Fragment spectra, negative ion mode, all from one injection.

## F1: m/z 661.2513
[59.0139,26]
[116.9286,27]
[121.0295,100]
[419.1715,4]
Best ion formula, uncertain: C33H41O14-. Confidence 0.52. Energy setting: 27.5.
Peak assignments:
  59.0139: C2H3O2-
  121.0295: C7H5O2-
  419.1715: C22H27O8-

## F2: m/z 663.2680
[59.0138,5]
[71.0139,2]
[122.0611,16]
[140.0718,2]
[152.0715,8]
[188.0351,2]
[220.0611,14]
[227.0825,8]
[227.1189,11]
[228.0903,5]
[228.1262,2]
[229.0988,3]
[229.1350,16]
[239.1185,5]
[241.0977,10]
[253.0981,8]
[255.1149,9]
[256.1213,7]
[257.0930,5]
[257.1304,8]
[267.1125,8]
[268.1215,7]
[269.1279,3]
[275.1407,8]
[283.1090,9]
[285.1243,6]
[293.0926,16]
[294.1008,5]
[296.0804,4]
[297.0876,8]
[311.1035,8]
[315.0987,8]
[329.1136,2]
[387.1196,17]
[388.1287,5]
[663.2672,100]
By mass alone: 152.0715 C8H10NO2-, 140.0718 C7H10NO2-, 122.0611 C7H8NO-, 71.0139 C3H3O2-, 59.0138 C2H3O2-. Energy setting: 27.5.

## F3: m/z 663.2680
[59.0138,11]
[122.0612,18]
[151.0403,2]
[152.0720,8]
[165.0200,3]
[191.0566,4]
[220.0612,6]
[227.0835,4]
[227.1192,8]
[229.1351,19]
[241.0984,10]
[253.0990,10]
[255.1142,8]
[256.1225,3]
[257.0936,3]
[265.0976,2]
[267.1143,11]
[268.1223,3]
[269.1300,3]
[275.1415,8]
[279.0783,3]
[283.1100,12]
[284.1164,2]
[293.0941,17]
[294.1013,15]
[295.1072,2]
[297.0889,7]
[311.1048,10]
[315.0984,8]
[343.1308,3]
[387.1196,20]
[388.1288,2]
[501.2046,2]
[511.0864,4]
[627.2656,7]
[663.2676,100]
By mass alone: 152.0720 C8H10NO2-, 122.0612 C7H8NO-, 59.0138 C2H3O2-. Energy setting: 27.5.

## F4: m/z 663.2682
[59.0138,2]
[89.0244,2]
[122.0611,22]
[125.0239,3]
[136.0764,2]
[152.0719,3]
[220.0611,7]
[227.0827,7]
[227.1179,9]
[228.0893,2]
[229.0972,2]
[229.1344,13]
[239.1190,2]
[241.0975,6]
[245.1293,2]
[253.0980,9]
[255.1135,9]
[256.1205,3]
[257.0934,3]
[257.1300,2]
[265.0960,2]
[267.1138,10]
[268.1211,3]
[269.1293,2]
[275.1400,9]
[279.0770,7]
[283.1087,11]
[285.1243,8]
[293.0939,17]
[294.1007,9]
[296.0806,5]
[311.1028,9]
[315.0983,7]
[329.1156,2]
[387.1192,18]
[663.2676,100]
By mass alone: 152.0719 C8H10NO2-, 122.0611 C7H8NO-, 89.0244 C3H5O3-, 59.0138 C2H3O2-. Energy setting: 27.5.

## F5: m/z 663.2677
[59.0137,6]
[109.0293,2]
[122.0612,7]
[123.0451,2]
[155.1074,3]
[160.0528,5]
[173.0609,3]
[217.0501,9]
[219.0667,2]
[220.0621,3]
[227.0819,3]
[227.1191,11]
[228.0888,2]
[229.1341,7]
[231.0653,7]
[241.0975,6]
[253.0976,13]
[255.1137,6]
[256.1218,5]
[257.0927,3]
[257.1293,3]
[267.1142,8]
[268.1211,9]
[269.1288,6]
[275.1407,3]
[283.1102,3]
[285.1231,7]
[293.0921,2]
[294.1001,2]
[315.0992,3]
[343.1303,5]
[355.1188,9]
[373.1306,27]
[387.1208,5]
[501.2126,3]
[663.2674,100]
By mass alone: 123.0451 C7H7O2-, 122.0612 C7H8NO-, 109.0293 C6H5O2-, 59.0137 C2H3O2-. Energy setting: 27.5.

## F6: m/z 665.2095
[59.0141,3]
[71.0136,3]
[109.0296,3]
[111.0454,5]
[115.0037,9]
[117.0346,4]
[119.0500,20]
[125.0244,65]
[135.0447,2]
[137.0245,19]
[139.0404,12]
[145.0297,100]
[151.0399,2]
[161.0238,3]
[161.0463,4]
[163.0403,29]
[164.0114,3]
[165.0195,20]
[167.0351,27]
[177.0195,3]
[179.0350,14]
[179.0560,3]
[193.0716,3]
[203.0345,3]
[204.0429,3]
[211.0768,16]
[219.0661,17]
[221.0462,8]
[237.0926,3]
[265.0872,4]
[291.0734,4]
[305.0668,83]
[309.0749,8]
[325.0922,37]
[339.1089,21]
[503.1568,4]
Best ion formula, uncertain: C31H37O16-. Confidence 0.86. Energy setting: 27.5.
Peak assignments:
  111.0454: C6H7O2-
  115.0037: C4H3O4-
  119.0500: C8H7O-
  125.0244: C6H5O3-
  137.0245: C7H5O3-
  139.0404: C7H7O3-
  145.0297: C9H5O2-
  163.0403: C9H7O3-
  165.0195: C8H5O4-
  167.0351: C8H7O4-
  179.0350: C9H7O4-
  211.0768: C14H11O2-
  219.0661: C12H11O4-
  221.0462: C11H9O5-
  291.0734: C11H15O9-
  305.0668: C15H13O7-
  339.1089: C16H19O8-
  503.1568: C25H27O11-

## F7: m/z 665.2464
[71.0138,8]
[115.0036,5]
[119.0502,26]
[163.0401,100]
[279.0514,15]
Likely formula C32H42O15 ([M-H]-, ion C32H41O15-). Confidence 0.74. Energy setting: 27.5.
Peak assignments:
  71.0138: C3H3O2-
  115.0036: C4H3O4-
  119.0502: C8H7O-
  163.0401: C9H7O3-
  279.0514: C13H11O7-

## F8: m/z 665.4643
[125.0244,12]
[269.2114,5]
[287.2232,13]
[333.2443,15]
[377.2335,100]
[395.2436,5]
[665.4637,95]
Formula candidates: C39H61N4O5-, score 0.11. By mass alone: 125.0244 C6H5O3-. Energy setting: 27.5.

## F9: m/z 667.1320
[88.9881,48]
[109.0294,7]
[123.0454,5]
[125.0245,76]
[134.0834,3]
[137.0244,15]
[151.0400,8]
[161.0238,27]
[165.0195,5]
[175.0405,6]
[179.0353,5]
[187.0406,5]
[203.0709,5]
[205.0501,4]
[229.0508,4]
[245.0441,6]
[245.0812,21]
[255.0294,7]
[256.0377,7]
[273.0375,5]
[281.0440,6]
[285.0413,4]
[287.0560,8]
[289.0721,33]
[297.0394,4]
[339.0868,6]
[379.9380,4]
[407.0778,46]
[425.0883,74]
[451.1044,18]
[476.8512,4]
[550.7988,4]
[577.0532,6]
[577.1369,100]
Likely formula C31H26O14 ([M+HCOO]-, ion C32H27O16-). Confidence 0.83. Energy setting: 27.5.
Peak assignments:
  88.9881: C2HO4-
  109.0294: C6H5O2-
  123.0454: C7H7O2-
  125.0245: C6H5O3-
  137.0244: C7H5O3-
  151.0400: C8H7O3-
  161.0238: C9H5O3-
  165.0195: C8H5O4-
  175.0405: C10H7O3-
  179.0353: C9H7O4-
  187.0406: C11H7O3-
  203.0709: C12H11O3-
  205.0501: C11H9O4-
  245.0812: C14H13O4-
  285.0413: C15H9O6-
  287.0560: C15H11O6-
  289.0721: C15H13O6-
  339.0868: C19H15O6-
  407.0778: C22H15O8-
  425.0883: C22H17O9-
  451.1044: C24H19O9-
  577.1369: C30H25O12- loss of C2H2O4
Chance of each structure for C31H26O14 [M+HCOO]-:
  O=C(O)OC1Cc2c(O)cc(O)c(C3c4c(O)cc(O)cc4OC(c4ccc(O)c(O)c4)C3O)c2OC1c1ccc(O)c(O)c1 (in silico): 0.12
  not listed: 0.88

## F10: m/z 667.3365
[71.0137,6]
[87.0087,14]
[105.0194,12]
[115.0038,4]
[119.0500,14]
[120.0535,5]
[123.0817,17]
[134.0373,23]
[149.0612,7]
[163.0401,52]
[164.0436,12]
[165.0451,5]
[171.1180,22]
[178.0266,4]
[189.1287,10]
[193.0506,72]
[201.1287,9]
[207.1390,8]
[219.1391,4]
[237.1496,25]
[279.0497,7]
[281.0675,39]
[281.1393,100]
By mass alone: 171.1180 C13H15-, 123.0817 C8H11O-, 119.0500 C8H7O-, 105.0194 C3H5O4-, 87.0087 C3H3O3-, 71.0137 C3H3O2-. Energy setting: 27.5.

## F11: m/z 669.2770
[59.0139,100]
Best ion formula, uncertain: C32H45O15-. Confidence 0.79. Energy setting: 27.5.
Peak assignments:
  59.0139: C2H3O2-
Chance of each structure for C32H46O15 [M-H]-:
  CC(=O)OCC1(O)C(O)CC(OC(C)=O)C2(C)C(OC(C)=O)C(OC(C)=O)C3=C(C)C(OC(C)=O)CC3(C(C)(C)O)C(OC(C)=O)C12: 0.10
  CC(=O)OC1CC2(C(C)(C)O)C(=C1C)C(OC(C)=O)C(OC(C)=O)C1(C)C(OC(C)=O)CC(OC(C)=O)C(O)(CO)C1C2OC(C)=O: 0.05
  not listed: 0.85

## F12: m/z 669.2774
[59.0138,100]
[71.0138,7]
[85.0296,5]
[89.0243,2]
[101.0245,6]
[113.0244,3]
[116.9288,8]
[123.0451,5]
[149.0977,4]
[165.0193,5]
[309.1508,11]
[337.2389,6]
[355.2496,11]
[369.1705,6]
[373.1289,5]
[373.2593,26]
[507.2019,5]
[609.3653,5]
Best ion formula, uncertain: C32H45O15-. Confidence 0.60. Energy setting: 27.5.
Peak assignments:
  59.0138: C2H3O2-
  71.0138: C3H3O2-
  85.0296: C4H5O2-
  101.0245: C4H5O3-
  123.0451: C7H7O2-
  165.0193: C8H5O4-
  309.1508: C20H21O3-
  337.2389: C20H33O4-
  355.2496: C20H35O5-
  369.1705: C22H25O5-
  373.1289: C20H21O7-
  373.2593: C20H37O6-
  507.2019: C29H31O8-

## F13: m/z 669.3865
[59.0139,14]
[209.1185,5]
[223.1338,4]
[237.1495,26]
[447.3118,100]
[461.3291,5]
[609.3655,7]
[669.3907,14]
Formula candidates: C35H57O12-, score 0.80; C36H53N4O8-, score 0.14. If C35H57O12-: fragment formulas: 609.3655 C33H53O10-, 461.3291 C28H45O5-, 447.3118 C27H43O5-, 237.1495 C14H21O3-, 223.1338 C13H19O3-, 209.1185 C12H17O3-, 59.0139 C2H3O2-. Energy setting: 27.5.

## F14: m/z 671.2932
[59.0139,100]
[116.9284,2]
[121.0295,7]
Formula candidates: C32H47O15-, score 0.64. If right, neutral C32H48O15, [M-H]-. If C32H47O15-: assigned ions: 121.0295 C7H5O2-, 59.0139 C2H3O2-. Energy setting: 27.5.

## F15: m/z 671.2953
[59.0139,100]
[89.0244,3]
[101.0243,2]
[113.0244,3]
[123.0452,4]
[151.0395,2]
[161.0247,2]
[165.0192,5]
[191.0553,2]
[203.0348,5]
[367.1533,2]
By mass alone: 165.0192 C8H5O4-, 59.0139 C2H3O2-. Energy setting: 27.5.

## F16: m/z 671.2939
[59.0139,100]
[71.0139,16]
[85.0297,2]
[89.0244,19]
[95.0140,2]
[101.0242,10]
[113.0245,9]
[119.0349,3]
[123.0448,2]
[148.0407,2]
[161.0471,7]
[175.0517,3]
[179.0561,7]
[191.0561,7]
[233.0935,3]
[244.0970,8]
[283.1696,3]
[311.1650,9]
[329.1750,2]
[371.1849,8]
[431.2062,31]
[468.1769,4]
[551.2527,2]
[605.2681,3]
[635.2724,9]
Formula candidates: C33H43N4O11-, score 0.09. By mass alone: 113.0245 C5H5O3-, 101.0242 C4H5O3-, 89.0244 C3H5O3-, 71.0139 C3H3O2-, 59.0139 C2H3O2-. Often a marker: 89.0244 (lactate); isomers are possible. Energy setting: 27.5.

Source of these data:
Species named by the depositors: Taxus wallichiana var. chinensis
Acquired on: Q Exactive
Data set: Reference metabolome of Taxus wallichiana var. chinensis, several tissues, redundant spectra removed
